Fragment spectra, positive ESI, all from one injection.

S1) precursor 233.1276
strong (>30%): 95.059 [C5H7N2+] 158.096 [C11H12N+ loss of C2H5NO2] 143.072 106.065 [C7H8N+] 123.090 [C7H11N2+] 130.065 [C9H8N+] 121.075 [C7H9N2+]
medium (5-30%): 149.070 [C8H9N2O+ loss of C5H8O] 108.067 168.082 205.134 [C12H17N2O+ loss of CO] 187.088 159.095 215.119 [C13H15N2O+ loss of H2O]
-> C13H17N2O2+; most likely C13H16N2O2 as [M+H]+. No structure assigned. (p = 0.75). tR 3.0 min.
Ranked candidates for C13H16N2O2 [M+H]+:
  1-(3-amino-2-methylphenyl)azepane-2,7-dione, Cc1c(N)cccc1N1C(=O)CCCCC1=O: 0.07
  1-(5-amino-2-methylphenyl)azepane-2,7-dione, Cc1ccc(N)cc1N1C(=O)CCCCC1=O: 0.04
  not listed: 0.89

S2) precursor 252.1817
strong (>30%): 193.134 [C11H17N2O+ loss of CH5N3]
medium (5-30%): 164.094 163.087 [C9H11N2O+ loss of C3H11N3] 111.043 173.081 101.058 155.070 194.137 136.062 135.092 [C8H11N2+] 149.070 [C8H9N2O+] 165.101 [C9H13N2O+ loss of C3H9N3] 121.076 [C7H9N2+] 177.102 [C10H13N2O+ loss of C2H9N3]
-> C12H22N5O+; most likely C12H21N5O as [M+H]+. No structure assigned. This scan alone may not settle the call. (p = 0.73). tR 3.8 min.
Ranked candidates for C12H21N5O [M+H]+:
  CC(C)C1C(=O)C(CCCNC(=N)N)=NC=C1N: 0.15
  CCC(C)c1ncc(CCCNC(=N)N)[nH]c1=O (in silico): 0.06
  Arglecin, CC(C)Cc1ncc(CCCNC(=N)N)[nH]c1=O: 0.05
  not listed: 0.74

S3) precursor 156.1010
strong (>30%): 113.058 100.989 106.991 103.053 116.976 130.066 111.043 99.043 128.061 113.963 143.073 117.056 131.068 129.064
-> Best ion formula, uncertain: C8H14NO2+. Some main peaks are unassigned, so the spectrum may be mixed. tR 3.6 min.

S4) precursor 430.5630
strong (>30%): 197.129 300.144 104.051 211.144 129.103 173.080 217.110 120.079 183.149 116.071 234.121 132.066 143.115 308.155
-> Small ions: 116.071 C5H10NO2+. tR 3.7 min.

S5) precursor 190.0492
strong (>30%): 144.044 [C9H6NO+ loss of CH2O2] 162.055 [C9H8NO2+ loss of CO] 116.048 [C8H6N+ loss of C2H2O3]
medium (5-30%): 98.058 104.052 145.047 133.031 163.059
weak (<5%): 117.053 130.065
-> [M+H]+ of C10H7NO3, probably Kynurenic acid, O=C(O)c1cc(=O)c2ccccc2[nH]1. Likely class: Quinolines and derivatives. (p = 0.75). tR 2.0 min.
Ranked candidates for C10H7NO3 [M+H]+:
  Kynurenic acid, O=C(O)c1cc(=O)c2ccccc2[nH]1: 0.75
  8-hydroxy-2-quinolinecarboxylic acid, O=C(O)c1ccc2cccc(O)c2n1: 0.05
  not listed: 0.20

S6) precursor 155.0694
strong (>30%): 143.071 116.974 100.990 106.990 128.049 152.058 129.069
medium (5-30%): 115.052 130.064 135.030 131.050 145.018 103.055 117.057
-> Best ion formula, uncertain: C8H11O3+. Some main peaks are unassigned, so the spectrum may be mixed. tR 3.9 min.

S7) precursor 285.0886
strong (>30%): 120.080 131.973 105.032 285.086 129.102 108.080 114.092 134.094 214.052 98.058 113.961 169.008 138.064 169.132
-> Formula candidates: C12H17N2O4S+ (82% of fragment height). Small ions: 114.092 C6H12NO+. tR 1.9 min.

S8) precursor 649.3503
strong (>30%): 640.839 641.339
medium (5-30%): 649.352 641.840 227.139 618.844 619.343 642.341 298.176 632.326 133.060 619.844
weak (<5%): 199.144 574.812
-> Best ion formula, uncertain: C29H50N6NaO9+. This ion alone may not settle the call. Some main peaks are unassigned, so the spectrum may be mixed. tR 3.9 min.

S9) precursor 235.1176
strong (>30%): 111.043 101.058 [C5H9O2+] 155.070 173.081
medium (5-30%): 129.054 113.058 127.075 [C7H11O2+] 112.046
weak (<5%): 217.107 [C9H14N4NaO+ loss of H2O] 156.073 99.043 174.085
-> Best ion formula, uncertain: C9H16N4NaO2+. This ion alone may not settle the call. (p = 0.54). tR 3.8 min.

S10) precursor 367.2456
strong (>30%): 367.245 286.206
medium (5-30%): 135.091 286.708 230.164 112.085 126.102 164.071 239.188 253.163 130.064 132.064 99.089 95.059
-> Small ions: 132.064 C5H10NO3+, 99.089 C5H11N2+. tR 2.0 min.

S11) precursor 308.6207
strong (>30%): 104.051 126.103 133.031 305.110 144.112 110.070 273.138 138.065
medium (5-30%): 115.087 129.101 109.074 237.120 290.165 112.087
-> No annotation. tR 3.4 min.

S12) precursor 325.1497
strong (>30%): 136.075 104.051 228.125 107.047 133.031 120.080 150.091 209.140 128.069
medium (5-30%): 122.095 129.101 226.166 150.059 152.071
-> Unknown. tR 4.0 min.

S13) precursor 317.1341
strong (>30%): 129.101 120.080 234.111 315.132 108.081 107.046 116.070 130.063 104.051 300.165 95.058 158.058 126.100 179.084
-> Small ions: 116.070 C5H10NO2+, 108.081 C7H10N+. tR 3.4 min.

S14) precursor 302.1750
strong (>30%): 107.048 [C7H7O+] 105.069 [C8H9+] 120.079 [C8H10N+] 146.059 [C9H8NO+] 131.117 188.070 [C11H10NO2+]
medium (5-30%): 199.086 132.064 [C5H10NO3+] 126.102 109.074 103.053 [C8H7+] 147.090 144.112 130.065 [C9H8N+]
-> Best ion formula, uncertain: C18H24NO3+. (p = 0.68). tR 4.0 min.

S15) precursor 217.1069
strong (>30%): 111.042 [C6H7O2+] 155.070 [C8H11O3+ loss of C2H6O2] 101.058 [C5H9O2+]
medium (5-30%): 173.081 [C8H13O4+ loss of C2H4O] 113.058 [C6H9O2+] 99.044 [C5H7O2+] 214.133 105.068 [C8H9+] 156.072 127.074 [C7H11O2+ loss of C3H6O3] 168.065 132.043 112.045 187.123
-> Tentatively Lactone G (AA-DEG), O=C1CCCCC(=O)OCCOCCO1 or a related isomer (C10H16O5, [M+H]+). (p = 0.52). tR 3.6 min.
Ranked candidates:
  Lactone G (AA-DEG), O=C1CCCCC(=O)OCCOCCO1 as [M+H]+: 0.27
  bis(2-hydroxyethyl) hexanedioate, O=C(CCCCC(=O)OCCO)OCCO as [M+H-H2O]+: 0.21
  not listed: 0.52

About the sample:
Sample origin: Photorhabdus or Xenorhabdus
Mass spectrometer: impact
Preparation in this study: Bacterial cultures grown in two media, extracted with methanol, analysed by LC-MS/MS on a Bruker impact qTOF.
Extract: methanol
Method: Bruker impact qTOF LC-MS/MS
Material: bacterial culture extract
Data set: PhotoXeno Thai screen
Accession: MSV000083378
